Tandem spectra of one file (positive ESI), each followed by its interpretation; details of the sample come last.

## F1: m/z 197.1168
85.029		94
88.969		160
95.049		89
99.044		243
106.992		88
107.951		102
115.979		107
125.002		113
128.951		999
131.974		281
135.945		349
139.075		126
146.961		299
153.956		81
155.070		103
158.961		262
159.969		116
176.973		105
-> Best ion formula, uncertain: C11H17O3+. The call may need more than this one scan. Some main peaks are unassigned, so the spectrum may be mixed. Elutes at 38 s.

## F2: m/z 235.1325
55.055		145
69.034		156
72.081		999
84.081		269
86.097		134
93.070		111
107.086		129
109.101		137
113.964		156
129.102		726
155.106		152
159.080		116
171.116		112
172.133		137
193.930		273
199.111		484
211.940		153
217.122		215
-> Losses from the precursor: H2O to 217.122, 2 H2O to 199.111, CH2O2 + H2O to 171.116. Small ions: 172.133 C9H18NO2+, 171.116 C13H15+, 155.106 C9H15O2+, 129.102 C6H13N2O+, 109.101 C8H13+, 107.086 C8H11+, 93.070 C7H9+, 86.097 C5H12N+, 84.081 C5H10N+. Formula: undetermined. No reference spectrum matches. Elutes at 149 s.

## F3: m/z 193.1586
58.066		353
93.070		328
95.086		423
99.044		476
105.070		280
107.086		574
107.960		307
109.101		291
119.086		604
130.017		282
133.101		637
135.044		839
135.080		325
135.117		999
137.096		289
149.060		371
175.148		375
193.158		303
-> Ion C13H21O+, likely [M+H]+ of C13H20O; structure open. Estimated probability 0.86. Elutes at 180 s.
Annotated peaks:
- 193.158 C13H21O+ (precursor)
- 175.148 C13H19+ loss of H2O
- 137.096 C9H13O+ loss of C4H8
- 135.117 C10H15+ loss of C3H6O
- 135.080 C9H11O+ loss of C4H10
- 133.101 C10H13+ loss of C3H8O
- 119.086 C9H11+ loss of C4H10O
- 109.101 C8H13+ loss of C5H8O
- 107.086 C8H11+ loss of C5H10O
- 105.070 C8H9+ loss of C5H12O
- 95.086 C7H11+ loss of C6H10O
- 93.070 C7H9+
Candidates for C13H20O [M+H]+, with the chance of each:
- Ionone, CC(=O)C=CC1C(C)=CCCC1(C)C (34%)
- beta-ionone, CC(=O)C=CC1=C(C)CCCC1(C)C (19%)
- CC(=O)CCC1=C(C)C=CCC1(C)C (6%)
- other (41%)

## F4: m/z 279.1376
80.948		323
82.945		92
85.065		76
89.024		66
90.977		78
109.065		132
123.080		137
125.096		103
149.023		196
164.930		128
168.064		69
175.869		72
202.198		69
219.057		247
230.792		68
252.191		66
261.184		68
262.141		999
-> Small ions: 125.096 C8H13O+, 109.065 C7H9O+, 89.024 C3H5O3+, 85.065 C5H9O+. Formula: undetermined. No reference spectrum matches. Elutes at 199 s.

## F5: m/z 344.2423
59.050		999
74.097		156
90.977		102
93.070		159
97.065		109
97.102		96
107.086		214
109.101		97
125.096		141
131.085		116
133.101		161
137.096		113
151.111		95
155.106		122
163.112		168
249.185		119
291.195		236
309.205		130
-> Best ion formula, uncertain: C18H34NO5+. Estimated probability 0.80. Elutes at 225 s.
Annotated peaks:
- 291.195 C18H27O3+ loss of 2 H2O + NH3
- 249.185 C16H25O2+ loss of C2H9NO3
- 163.112 C11H15O+
- 155.106 C9H15O2+
- 151.111 C10H15O+
- 137.096 C9H13O+
- 133.101 C10H13+
- 131.085 C10H11+
- 125.096 C8H13O+
- 109.101 C8H13+
- 107.086 C8H11+
- 97.102 C7H13+
- 97.065 C6H9O+
- 93.070 C7H9+
- 74.097 C4H12N+
- 59.050 C3H7O+

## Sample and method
Source: Homo sapiens
Instrument: Q Exactive
Study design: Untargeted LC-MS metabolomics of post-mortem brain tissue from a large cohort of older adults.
Material: brain tissue
Project: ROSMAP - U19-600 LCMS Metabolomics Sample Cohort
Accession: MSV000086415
